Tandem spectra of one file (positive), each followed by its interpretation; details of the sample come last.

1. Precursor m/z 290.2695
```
58.0660/0.04 [C3H8N+];
59.0614/0.04;
74.0609/0.12 [C3H8NO+];
88.0764/0.20 [C4H10NO+];
88.1129/0.04 [C5H14N+];
102.1282/0.14 [C6H16N+];
118.0867/0.06 [C5H12NO2+];
122.0816/0.04 [C4H12NO3+];
242.2478/0.43;
290.2694/1.00 [precursor]
```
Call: Composition C16H36NO3+; not identified further. Likely class: Organonitrogen compounds. Confidence 0.99. RT = 0.6 min

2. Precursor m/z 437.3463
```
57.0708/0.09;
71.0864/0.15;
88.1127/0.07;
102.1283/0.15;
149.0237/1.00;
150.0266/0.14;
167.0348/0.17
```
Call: Ion C26H46NO4+, likely [M+NH4]+ of C26H42O4; structure open. Likely class: Benzene and substituted derivatives. What was isolated is the M+1 isotope of that ion. Confidence 0.86. RT = 7.1 min

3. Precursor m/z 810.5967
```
69.0707/0.06 [C5H9+];
81.0706/0.06 [C6H9+];
86.0971/0.41 [C5H12N+];
95.0862/0.07 [C7H11+];
125.0000/0.10;
146.9819/0.58 [C2H5NaO4P+];
184.0736/1.00;
627.5318/0.09;
751.5264/0.11 [C41H77NaO8P+];
810.5992/0.35 [precursor]
```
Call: Composition C44H86NNaO8P+; not identified further. This scan alone may not settle the call. Confidence 0.92. RT = 10.6 min

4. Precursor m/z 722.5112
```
67.0550/0.37 [C5H7+];
79.0549/0.32 [C6H7+];
81.0705/0.25 [C6H9+];
91.0548/0.27 [C7H7+];
93.0704/0.30 [C7H9+];
95.0860/0.22 [C7H11+];
105.0703/0.22 [C8H9+];
131.0860/0.17 [C10H11+];
359.2579/1.00;
364.2610/0.48
```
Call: Composition C41H73NO7P+; not identified further. Confidence 1.00. RT = 7.7 min

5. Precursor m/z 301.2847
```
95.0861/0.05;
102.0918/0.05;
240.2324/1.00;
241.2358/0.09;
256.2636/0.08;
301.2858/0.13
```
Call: Composition C17H37N2O2+; not identified further. RT = 1.1 min

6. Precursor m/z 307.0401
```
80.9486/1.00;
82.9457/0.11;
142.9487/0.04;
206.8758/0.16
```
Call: Likely inorganic or metal-containing ion. Confidence 0.80. RT = 0.7 min

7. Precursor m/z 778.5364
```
81.0705/0.08 [C6H9+];
86.0970/0.59 [C5H12N+];
146.9819/1.00 [C2H5NaO4P+];
184.0726/0.08;
423.1128/0.08;
594.0744/0.08;
595.4707/0.35;
719.4641/0.22 [C39H69NaO8P+];
770.8844/0.07;
778.5356/0.93 [precursor]
```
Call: Ion C42H78NNaO8P+, likely [M+Na]+ of C42H78NO8P; structure open. Likely class: Glycerophospholipids. Confidence 0.89. RT = 7.0 min

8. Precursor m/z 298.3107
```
55.0548/0.01 [C4H7+];
71.0861/0.02 [C5H11+];
74.0608/0.13 [C3H8NO+];
92.0914/0.04;
240.9427/0.02;
298.3110/1.00 [precursor]
```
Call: Ion C19H40NO+, likely [M+H]+ of C19H39NO; structure open. Confidence 0.75. RT = 3.9 min.
Chance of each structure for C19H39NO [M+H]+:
- 1-(hexadecylamino)propan-2-one, CCCCCCCCCCCCCCCCNCC(C)=O: 0.07
- N-hexadecylpropanamide, CCCCCCCCCCCCCCCCNC(=O)CC: 0.04
- Tridemorph, CCCCCCCCCCCCCN1CC(C)OC(C)C1: 0.03
- other: 0.86

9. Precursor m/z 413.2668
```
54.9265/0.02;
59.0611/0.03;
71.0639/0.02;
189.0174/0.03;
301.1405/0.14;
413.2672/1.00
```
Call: Composition C24H38NaO4+; not identified further. RT = 10.6 min

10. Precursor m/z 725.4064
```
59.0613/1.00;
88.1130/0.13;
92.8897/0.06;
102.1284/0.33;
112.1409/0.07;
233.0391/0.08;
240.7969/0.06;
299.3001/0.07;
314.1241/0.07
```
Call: Low-mass fragments fit 102.1284 C6H16N+, 88.1130 C5H14N+, 59.0613 C2H7N2+. No confident formula. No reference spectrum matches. RT = 4.4 min

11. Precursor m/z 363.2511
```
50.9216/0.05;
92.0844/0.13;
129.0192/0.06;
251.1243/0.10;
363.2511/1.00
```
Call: Best ion formula, uncertain: C20H36NaO4+. RT = 3.1 min

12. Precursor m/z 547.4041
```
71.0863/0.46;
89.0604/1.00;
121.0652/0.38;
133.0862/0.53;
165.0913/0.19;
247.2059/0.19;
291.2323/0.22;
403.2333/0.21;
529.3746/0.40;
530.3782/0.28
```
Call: Ion C29H56NO8+, likely [M+NH4]+ of C29H52O8; structure open. What was isolated is the M+1 isotope of that ion. Confidence 0.82. RT = 1.4 min

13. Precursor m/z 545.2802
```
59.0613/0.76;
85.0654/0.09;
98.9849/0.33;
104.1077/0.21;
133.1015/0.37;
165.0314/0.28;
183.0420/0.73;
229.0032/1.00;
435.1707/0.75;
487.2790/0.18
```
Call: Low-mass fragments fit 133.1015 C10H13+, 104.1077 C5H14NO+, 85.0654 C5H9O+. Possible markers: 104.1077 (choline). No confident formula. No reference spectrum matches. RT = 2.5 min

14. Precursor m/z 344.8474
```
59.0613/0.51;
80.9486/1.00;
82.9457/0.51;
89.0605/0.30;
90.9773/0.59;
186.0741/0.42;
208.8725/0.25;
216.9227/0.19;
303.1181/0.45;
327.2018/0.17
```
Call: Low-mass fragments fit 89.0605 C4H9O2+, 59.0613 C2H7N2+. Possible markers: 89.0605 (polyethylene glycol unit). No confident formula. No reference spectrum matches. RT = 0.9 min

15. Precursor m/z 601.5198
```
57.0707/0.32 [C4H9+];
67.0551/0.15 [C5H7+];
71.0864/0.15 [C5H11+];
79.0552/0.13 [C6H7+];
81.0707/0.41 [C6H9+];
91.0549/0.14 [C7H7+];
93.0706/0.37 [C7H9+];
95.0863/0.31 [C7H11+];
341.3050/0.12;
601.5208/1.00 [precursor]
```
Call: Best ion formula, uncertain: C39H69O4+. Confidence 0.76. RT = 7.2 min

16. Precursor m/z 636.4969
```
59.0614/0.06;
86.0972/0.20 [C5H12N+];
89.0606/0.05;
104.1076/0.80 [C5H14NO+];
125.0008/0.09 [C2H6O4P+];
133.0864/0.05;
184.0739/1.00 [C5H15NO4P+];
390.1406/0.07;
495.6746/0.06;
636.4972/0.35 [precursor]
```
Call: Ion C34H71NO7P+, likely [M+H]+ of C34H70NO7P; structure open. Confidence 0.94. RT = 7.2 min

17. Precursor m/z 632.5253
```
67.0551/0.56 [C5H7+];
81.0706/0.74 [C6H9+];
93.0706/0.44 [C7H9+];
95.0861/0.48 [C7H11+];
107.0859/0.14 [C8H11+];
109.1017/0.15 [C8H13+];
121.1018/0.33 [C9H13+];
335.2588/0.39 [C21H35O3+];
337.2741/1.00;
597.4865/0.43
```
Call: Composition C39H70NO5+; not identified further. Confidence 1.00. RT = 8.8 min

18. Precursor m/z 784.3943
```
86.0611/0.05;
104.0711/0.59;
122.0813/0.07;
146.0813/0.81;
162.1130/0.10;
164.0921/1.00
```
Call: Low-mass fragments fit 162.1130 C7H16NO3+, 122.0813 C4H12NO3+, 104.0711 C4H10NO2+. No confident formula. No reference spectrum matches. RT = 3.9 min

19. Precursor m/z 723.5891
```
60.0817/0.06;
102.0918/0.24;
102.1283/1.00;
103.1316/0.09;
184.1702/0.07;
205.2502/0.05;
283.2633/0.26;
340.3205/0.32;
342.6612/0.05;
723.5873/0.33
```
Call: Low-mass fragments fit 102.1283 C6H16N+, 102.0918 C5H12NO+. No confident formula. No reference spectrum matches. RT = 4.5 min

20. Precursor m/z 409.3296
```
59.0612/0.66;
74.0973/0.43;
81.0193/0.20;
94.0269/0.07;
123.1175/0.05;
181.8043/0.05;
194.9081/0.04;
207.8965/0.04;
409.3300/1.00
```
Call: Low-mass fragments fit 123.1175 C9H15+, 74.0973 C4H12N+, 59.0612 C2H7N2+. Candidate ion formulas, none certain: C21H41N6O2+ (score 0.18, explains 56%). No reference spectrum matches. RT = 2.9 min

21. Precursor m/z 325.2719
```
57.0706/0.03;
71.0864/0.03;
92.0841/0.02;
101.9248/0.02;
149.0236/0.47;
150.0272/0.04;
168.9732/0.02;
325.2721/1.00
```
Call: Low-mass fragments fit 71.0864 C5H11+, 57.0706 C4H9+. No confident formula. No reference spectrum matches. RT = 2.6 min

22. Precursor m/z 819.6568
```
86.0971/0.16 [C5H12N+];
125.0005/0.10 [C2H6O4P+];
184.0738/1.00 [C5H15NO4P+];
732.5587/0.17 [C40H79NO8P+]
```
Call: Ion C45H92N2O8P+, likely [M+NH4]+ of C45H88NO8P; structure open. Confidence 0.72. RT = 7.6 min

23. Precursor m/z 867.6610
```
86.0971/0.20 [C5H12N+];
125.0000/0.09 [C2H6O4P+];
184.0738/1.00 [C5H15NO4P+];
185.0769/0.07;
780.5616/0.13;
781.5590/0.05
```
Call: Best ion formula, uncertain: C49H92N2O8P+. Confidence 0.54. RT = 6.7 min

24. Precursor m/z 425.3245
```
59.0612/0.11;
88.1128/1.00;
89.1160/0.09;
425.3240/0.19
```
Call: Low-mass fragments fit 88.1128 C5H14N+, 59.0612 C2H7N2+. Candidate ion formulas, none certain: C21H41N6O3+ (score 0.20, explains 67%). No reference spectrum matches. RT = 3.5 min

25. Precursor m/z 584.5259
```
69.0708/0.26 [C5H9+];
71.0863/0.28 [C5H11+];
81.0707/0.25 [C6H9+];
83.0864/0.27 [C6H11+];
95.0863/0.26 [C7H11+];
285.2430/0.40 [C17H33O3+];
311.2589/0.42 [C19H35O3+];
313.2739/0.50;
339.2901/0.32 [C21H39O3+];
549.4882/1.00
```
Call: Composition C35H70NO5+; not identified further. Likely class: Glycerolipids. Confidence 1.00. RT = 10.6 min

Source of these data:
Sample origin: Homo sapiens
Study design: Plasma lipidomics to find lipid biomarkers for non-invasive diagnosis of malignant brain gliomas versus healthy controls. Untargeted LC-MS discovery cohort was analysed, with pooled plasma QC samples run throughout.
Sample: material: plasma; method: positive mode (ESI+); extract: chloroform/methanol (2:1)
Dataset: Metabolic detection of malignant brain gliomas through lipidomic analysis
Keywords: Malignant brain gliomas, Lipidomics
Accession: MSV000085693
